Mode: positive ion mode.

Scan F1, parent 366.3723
57.0695 0.445 = C4H9+ / 69.0700 0.308 = C5H9+ / 71.0846 0.569 = C5H11+ / 83.0854 0.669 = C6H11+ / 85.1015 0.608 = C6H13+ / 95.0848 0.337 = C7H11+ / 104.1028 0.305 / 107.0813 0.262 / 109.1003 0.328 = C8H13+ / 135.1171 0.362 = C10H15+ / 212.2020 0.386 = C13H26NO+ / 331.3313 0.499 / 349.3458 0.689 = C24H45O+ / 366.3721 1.000 = precursor
Annotation?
Tentatively the lipid FA 24:1 amide (C24H47NO, [M+H]+). Estimated probability 0.58. Eluted at 17.8 min.

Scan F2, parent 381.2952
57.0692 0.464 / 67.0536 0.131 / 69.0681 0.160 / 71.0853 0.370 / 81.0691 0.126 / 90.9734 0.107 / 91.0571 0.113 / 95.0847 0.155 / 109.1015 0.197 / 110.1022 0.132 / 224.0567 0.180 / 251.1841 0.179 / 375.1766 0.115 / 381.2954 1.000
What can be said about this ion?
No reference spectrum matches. No formula scored well. Eluted at 17.8 min.

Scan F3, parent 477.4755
69.0689 0.069 = C5H9+ / 79.9822 0.058 / 83.0838 0.118 = C6H11+ / 95.0847 0.159 = C7H11+ / 109.1020 0.149 = C8H13+ / 111.1164 0.081 = C8H15+ / 170.1922 0.066 = C11H24N+ / 184.2097 0.096 / 186.2211 0.330 = C12H28N+ / 222.1831 0.058 = C14H24NO+ / 266.2833 1.000 = C18H36N+ / 268.3017 0.057 = C18H38N+ / 283.2638 0.058 / 477.4742 0.297 = precursor
Identity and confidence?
Ion C31H61N2O+, likely [M+H]+ of C31H60N2O; structure open. Estimated probability 0.85. Eluted at 17.4 min.
Candidates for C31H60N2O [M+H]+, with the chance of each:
- CCCCCC=CCC=CCCCCCCCCNC(=O)NCCCCCCCCCCCC (in silico) 0.19
- other 0.81

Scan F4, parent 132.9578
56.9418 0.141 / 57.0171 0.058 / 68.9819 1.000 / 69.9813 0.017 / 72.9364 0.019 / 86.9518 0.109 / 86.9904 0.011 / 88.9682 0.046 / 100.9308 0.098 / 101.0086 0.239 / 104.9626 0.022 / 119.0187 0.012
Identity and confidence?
Likely inorganic or metal-containing ion. Estimated probability 0.80. Eluted at 17.9 min.

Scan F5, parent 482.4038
57.0674 0.132 / 58.0650 0.048 / 86.0937 0.064 / 87.0413 0.040 / 89.0593 1.000 / 133.0851 0.890 / 177.1105 0.310 / 183.0667 0.061 / 195.1208 0.131 = C8H19O5+ / 239.1477 0.072 = C10H23O6+ / 283.1727 0.589 = C12H27O7+ / 321.2073 0.071 / 323.2274 0.059 / 326.2220 0.071
Which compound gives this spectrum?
Ion C25H56NO7+, likely [M+NH4]+ of C25H52O7; structure open. Estimated probability 0.80. Eluted at 17.7 min.
Candidates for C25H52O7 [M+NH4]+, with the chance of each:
- CCCCCCCCCCCCCOCCOCCOCCOCCOCCOCCO 0.13
- CCCCCCCCCCCC(C)OCCOCCOCCOCCOCCOCCO (in silico) 0.07
- other 0.80

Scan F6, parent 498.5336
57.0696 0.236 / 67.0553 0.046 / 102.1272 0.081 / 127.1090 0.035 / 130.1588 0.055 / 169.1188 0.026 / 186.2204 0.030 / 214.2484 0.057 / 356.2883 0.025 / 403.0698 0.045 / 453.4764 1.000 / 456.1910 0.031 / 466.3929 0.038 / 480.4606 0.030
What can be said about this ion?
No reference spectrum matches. Tentative formulas, best first: C31H68N3O+ (score 0.11, explains 61%). Neutral losses: C2H7N to 453.4764. Eluted at 17.8 min.

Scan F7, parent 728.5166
86.0960 0.210 = C5H12N+ / 109.1005 0.021 / 146.9812 0.859 = C2H5NaO4P+ / 239.2372 0.032 / 413.2011 0.036 / 441.2449 0.034 / 523.4687 0.247 / 524.4767 0.037 / 545.4499 0.708 / 545.7823 0.022 / 546.4582 0.024 / 669.4428 0.723 = C35H67NaO8P+ / 670.4426 0.062 = C34H66NNaO8P+ / 728.5148 1.000 = precursor
Best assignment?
Ion C38H76NNaO8P+, likely [M+Na]+ of C38H76NO8P; structure open. Class: Glycerophospholipids. Estimated probability 0.88. Eluted at 17.5 min.

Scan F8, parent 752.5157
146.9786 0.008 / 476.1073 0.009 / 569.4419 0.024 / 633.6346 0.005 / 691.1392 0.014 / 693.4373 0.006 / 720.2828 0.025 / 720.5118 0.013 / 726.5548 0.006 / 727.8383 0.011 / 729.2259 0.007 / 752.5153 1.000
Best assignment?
Ion formula probably C40H76NNaO8P+. This scan alone may not settle the call. Eluted at 17.4 min.

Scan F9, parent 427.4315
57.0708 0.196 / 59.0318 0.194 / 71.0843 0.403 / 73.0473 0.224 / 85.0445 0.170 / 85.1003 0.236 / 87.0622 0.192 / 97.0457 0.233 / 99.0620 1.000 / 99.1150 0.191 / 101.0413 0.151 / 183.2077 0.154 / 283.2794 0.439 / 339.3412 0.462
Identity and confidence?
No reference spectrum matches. No formula scored well. Eluted at 17.7 min.

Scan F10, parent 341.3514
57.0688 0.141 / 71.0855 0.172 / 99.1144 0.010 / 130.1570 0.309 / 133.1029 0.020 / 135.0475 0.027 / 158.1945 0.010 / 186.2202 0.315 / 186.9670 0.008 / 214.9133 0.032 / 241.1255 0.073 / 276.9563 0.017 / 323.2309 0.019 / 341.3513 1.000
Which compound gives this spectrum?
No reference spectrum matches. No formula scored well. Eluted at 17.7 min.

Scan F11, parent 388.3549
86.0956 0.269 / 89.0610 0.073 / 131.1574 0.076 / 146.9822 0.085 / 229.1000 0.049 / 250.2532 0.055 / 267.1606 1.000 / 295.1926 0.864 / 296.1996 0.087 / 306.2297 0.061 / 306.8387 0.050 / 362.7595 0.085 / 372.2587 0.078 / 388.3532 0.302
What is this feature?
Ion formula probably C24H47NNaO+. Another ion of the same compound would help confirm this. Some main peaks are unassigned, so the spectrum may be mixed. Eluted at 17.9 min.

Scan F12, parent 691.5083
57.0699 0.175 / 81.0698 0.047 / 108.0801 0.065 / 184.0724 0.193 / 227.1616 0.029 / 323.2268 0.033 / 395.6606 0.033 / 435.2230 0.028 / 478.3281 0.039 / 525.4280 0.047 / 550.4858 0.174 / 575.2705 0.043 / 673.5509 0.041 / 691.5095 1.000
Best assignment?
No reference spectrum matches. No formula scored well. Neutral losses: C2H8NO4P to 550.4858. Eluted at 17.7 min.

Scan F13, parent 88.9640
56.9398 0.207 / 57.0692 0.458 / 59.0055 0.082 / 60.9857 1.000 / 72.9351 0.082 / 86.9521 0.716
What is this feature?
Likely inorganic or metal-containing ion. Estimated probability 0.80. Eluted at 18.0 min.

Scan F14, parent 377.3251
83.0866 0.096 = C6H11+ / 84.9600 0.195 / 87.0413 0.089 / 89.0600 1.000 / 107.0678 0.186 / 133.0836 0.290 / 151.0900 0.115 / 177.1055 0.096 / 195.1232 0.857 = C8H19O5+ / 275.1864 0.098 / 297.0870 0.094 / 317.1736 0.116 / 360.8293 0.144 / 367.7809 0.124
Annotation?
Ion formula probably C21H45O5+. This scan alone may not settle the call. Estimated probability 0.78. Eluted at 17.8 min.
Candidates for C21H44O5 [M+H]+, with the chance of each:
- 2-[2-[2-(2-tridecoxyethoxy)ethoxy]ethoxy]ethanol, CCCCCCCCCCCCCOCCOCCOCCOCCO 0.32
- other 0.68

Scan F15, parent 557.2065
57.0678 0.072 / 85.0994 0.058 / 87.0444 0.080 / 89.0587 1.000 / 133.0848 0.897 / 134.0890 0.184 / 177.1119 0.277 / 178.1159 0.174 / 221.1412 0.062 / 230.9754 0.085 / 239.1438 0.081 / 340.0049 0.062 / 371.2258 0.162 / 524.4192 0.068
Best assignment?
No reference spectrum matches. No formula scored well. Eluted at 17.4 min.

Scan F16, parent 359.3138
71.0837 0.045 = C5H11+ / 81.0686 0.022 = C6H9+ / 267.2617 0.011 / 295.1852 0.016 / 313.0682 0.021 / 326.9411 0.020 / 327.0112 0.039 / 327.2198 0.034 / 341.1935 0.009 / 341.3047 0.408 = C21H41O3+ / 341.3733 0.011 / 342.3435 0.012 / 343.3602 0.010 / 359.3146 1.000 = precursor
Identity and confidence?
Tentatively the lipid MG 18:0 (C21H42O4, [M+H]+). Estimated probability 0.51. Eluted at 17.9 min.

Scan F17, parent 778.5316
86.0968 0.264 = C5H12N+ / 134.0893 0.047 / 146.9805 0.448 = C2H5NaO4P+ / 184.0710 0.076 / 245.1259 0.121 / 281.0467 0.065 / 437.4416 0.051 / 595.4656 0.723 / 596.4598 0.105 / 646.5010 0.047 / 693.9897 0.050 / 706.1688 0.074 / 719.4591 0.796 = C39H69NaO8P+ / 778.5314 1.000 = precursor
Which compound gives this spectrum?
Likely the lipid PC 34:3 (C42H78NO8P, [M+Na]+). Estimated probability 0.80. Eluted at 17.5 min.

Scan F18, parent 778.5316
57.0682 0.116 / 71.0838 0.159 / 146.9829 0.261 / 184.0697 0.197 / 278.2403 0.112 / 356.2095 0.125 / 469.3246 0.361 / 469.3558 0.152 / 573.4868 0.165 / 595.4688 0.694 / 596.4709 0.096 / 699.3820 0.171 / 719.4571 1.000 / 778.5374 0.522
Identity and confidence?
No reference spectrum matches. No formula scored well. Neutral losses: C3H9N to 719.4571. Eluted at 18.0 min.

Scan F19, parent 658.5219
57.0695 0.361 = C4H9+ / 89.0573 0.014 / 99.1155 0.106 = C7H15+ / 127.1112 0.104 = C8H15O+ / 133.0832 0.023 / 159.0791 0.026 / 233.1752 0.014 / 353.2596 0.015 / 371.2820 0.047 = C21H39O5+ / 459.2762 0.018 / 497.3828 1.000 = C29H53O6+ / 497.4662 0.021 / 497.7617 0.013 / 498.3816 0.020
What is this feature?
Ion C37H72NO8+, likely [M+NH4]+ of C37H68O8; structure open. Estimated probability 0.89. Eluted at 17.7 min.
Candidates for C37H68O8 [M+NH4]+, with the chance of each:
- CCCCC(CC)C(=O)OCC(COC(=O)C(CC)CCCC)(COC(=O)C(CC)CCCC)COC(=O)C(CC)CCCC 0.43
- CCCC(CCC)C(=O)OCC(COC(=O)C(CCC)CCC)(COC(=O)C(CCC)CCC)COC(=O)C(CCC)CCC 0.13
- CC(C)C(C(=O)OCC(COC(=O)C(C(C)C)C(C)C)(COC(=O)C(C(C)C)C(C)C)COC(=O)C(C(C)C)C(C)C)C(C)C 0.05
- [3-octanoyloxy-2,2-bis(octanoyloxymethyl)propyl] octanoate, CCCCCCCC(=O)OCC(COC(=O)CCCCCCC)(COC(=O)CCCCCCC)COC(=O)CCCCCCC 0.04
- other 0.35

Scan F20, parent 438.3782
89.0593 1.000 / 89.0882 0.023 / 115.0534 0.080 = C9H7+ / 133.0852 0.952 / 151.0963 0.121 = C6H15O4+ / 177.1109 0.122 / 186.2220 0.030 / 195.1202 0.097 / 204.1100 0.051 / 239.1481 0.805 = C10H23O6+ / 292.9005 0.027 / 351.9743 0.067 / 371.1542 0.038 / 407.1920 0.059
What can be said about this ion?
Ion C23H52NO6+, likely [M+NH4]+ of C23H48O6; structure open. Estimated probability 0.88. Eluted at 17.6 min.
Candidates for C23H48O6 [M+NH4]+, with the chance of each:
- 2-[2-[2-[2-(2-tridecoxyethoxy)ethoxy]ethoxy]ethoxy]ethanol, CCCCCCCCCCCCCOCCOCCOCCOCCOCCO 0.20
- CCCCCCCCCCCC(C)OCCOCCOCCOCCOCCO (in silico) 0.11
- other 0.69

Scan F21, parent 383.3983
57.0686 0.056 = C4H9+ / 71.0854 0.050 = C5H11+ / 83.0847 0.025 = C6H11+ / 128.1414 0.042 / 161.1278 0.023 / 172.2064 0.194 = C11H26N+ / 172.9901 0.027 / 186.2212 0.203 = C12H28N+ / 198.1026 0.031 / 207.2038 0.048 / 233.2152 0.023 / 288.0002 0.033 / 289.1404 0.019 / 383.3994 1.000 = precursor
Annotation?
Ion formula probably C24H51N2O+. This scan alone may not settle the call. Estimated probability 0.89. Eluted at 17.5 min.

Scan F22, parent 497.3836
57.0692 1.000 = C4H9+ / 58.0660 0.024 / 99.1167 0.030 / 109.1001 0.076 = C8H13+ / 127.1110 0.250 = C8H15O+ / 181.0493 0.031 / 184.0726 0.024 / 185.0710 0.017 / 197.1485 0.015 / 286.3093 0.018 / 327.2794 0.039 / 371.2747 0.025 / 466.1364 0.014 / 497.3798 0.647 = precursor
Identity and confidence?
[M+H-H2O]+ of C29H54O7; a weak lead is CCCCC(CC)C(=O)OCC(CO)(COC(=O)C(CC)CCCC)COC(=O)C(CC)CCCC or something close to it. Estimated probability 0.51. Eluted at 17.6 min.
Candidates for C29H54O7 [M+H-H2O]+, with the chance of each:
- CCCCC(CC)C(=O)OCC(CO)(COC(=O)C(CC)CCCC)COC(=O)C(CC)CCCC 0.30
- CCCC(CCC)C(=O)OCC(CO)(COC(=O)C(CCC)CCC)COC(=O)C(CCC)CCC (in silico) 0.05
- other 0.65

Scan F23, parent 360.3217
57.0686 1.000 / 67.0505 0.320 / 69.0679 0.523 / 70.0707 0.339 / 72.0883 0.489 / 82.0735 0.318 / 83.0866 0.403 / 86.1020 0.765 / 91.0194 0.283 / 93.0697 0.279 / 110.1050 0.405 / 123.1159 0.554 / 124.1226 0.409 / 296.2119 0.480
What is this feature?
Ion formula probably C22H43NNaO+. Another ion of the same compound would help confirm this. Some main peaks are unassigned, so the spectrum may be mixed. Eluted at 17.9 min.

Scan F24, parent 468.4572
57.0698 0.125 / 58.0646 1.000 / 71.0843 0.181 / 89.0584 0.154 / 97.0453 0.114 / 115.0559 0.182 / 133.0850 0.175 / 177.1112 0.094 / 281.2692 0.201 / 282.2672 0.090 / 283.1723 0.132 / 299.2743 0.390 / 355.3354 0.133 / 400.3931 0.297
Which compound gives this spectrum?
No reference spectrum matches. No formula scored well. Neutral losses: C5H8 to 400.3931. Eluted at 17.5 min.

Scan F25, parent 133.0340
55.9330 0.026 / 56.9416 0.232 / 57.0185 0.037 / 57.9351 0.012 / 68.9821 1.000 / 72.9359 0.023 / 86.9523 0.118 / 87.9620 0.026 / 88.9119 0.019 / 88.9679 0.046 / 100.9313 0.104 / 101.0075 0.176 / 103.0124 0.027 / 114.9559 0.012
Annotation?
Probably not a sample metabolite as such: magnesium adduct ion, MgC3H9O4+. Estimated probability 0.74. Eluted at 18.0 min.

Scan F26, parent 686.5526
57.0702 1.000 = C4H9+ / 99.1153 0.177 = C7H15+ / 184.0624 0.124 = C8H10NO4+ / 283.2611 0.138 = C18H35O2+ / 341.0059 0.106 / 399.3105 0.113 = C23H43O5+ / 475.9926 0.121 / 478.3260 0.122 / 479.3273 0.153 / 497.3808 0.191 = C29H53O6+ / 498.3890 0.175 / 525.4118 0.725 = C31H57O6+ / 592.3539 0.144 / 677.7798 0.139
Annotation?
Ion C39H76NO8+, likely [M+NH4]+ of C39H72O8; structure open. This scan alone may not settle the call. Estimated probability 0.82. Eluted at 17.7 min.
Candidates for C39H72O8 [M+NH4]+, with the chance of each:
- CCCCCCCCCC(=O)OCC(COC(=O)C(CC)CCCC)(COC(=O)C(CC)CCCC)COC(=O)C(CC)CCCC (in silico) 0.10
- other 0.90

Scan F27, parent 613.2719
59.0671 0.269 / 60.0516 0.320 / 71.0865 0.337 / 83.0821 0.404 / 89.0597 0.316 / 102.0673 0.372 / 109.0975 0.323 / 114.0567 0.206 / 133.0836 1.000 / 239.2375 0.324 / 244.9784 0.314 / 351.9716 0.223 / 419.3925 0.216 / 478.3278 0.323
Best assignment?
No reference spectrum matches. No formula scored well. Eluted at 17.8 min.

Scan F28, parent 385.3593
57.0705 0.207 = C4H9+ / 71.0838 0.059 = C5H11+ / 85.0459 0.112 / 86.0968 0.080 = C5H12N+ / 97.0990 0.091 / 113.0785 0.074 / 116.0534 0.164 = C5H10NS+ / 130.1592 1.000 = C8H20N+ / 172.1159 0.331 = C9H18NS+ / 291.1614 0.279 / 293.1749 0.427 / 295.1909 0.120 / 321.2091 0.104 / 385.3567 0.285 = precursor
What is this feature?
Ion C23H49N2S+, likely [M+H]+ of C23H48N2S; structure open. Class: Thioureas. This scan alone may not settle the call. Estimated probability 0.88. Eluted at 17.9 min.
Candidates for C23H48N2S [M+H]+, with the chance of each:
- CCCCCCCCCCCCCCNC(=S)N(CCCC)CCCC (in silico) 0.18
- other 0.82

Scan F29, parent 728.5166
86.0962 0.300 = C5H12N+ / 109.1008 0.100 = C8H13+ / 123.1214 0.084 / 146.9816 1.000 = C2H5NaO4P+ / 184.0730 0.219 / 391.3600 0.071 = C26H47O2+ / 419.3911 0.237 = C28H51O2+ / 479.3247 0.038 / 523.4685 0.205 / 524.4717 0.061 / 545.4510 0.615 / 546.4589 0.043 / 669.4395 0.677 = C35H67NaO8P+ / 728.5162 0.904 = precursor
Annotation?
Ion C38H76NNaO8P+, likely [M+Na]+ of C38H76NO8P; structure open. Estimated probability 0.73. Eluted at 18.0 min.

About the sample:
Instrument: 6545 Q-TOF LC/MS
Run type: blank
Study: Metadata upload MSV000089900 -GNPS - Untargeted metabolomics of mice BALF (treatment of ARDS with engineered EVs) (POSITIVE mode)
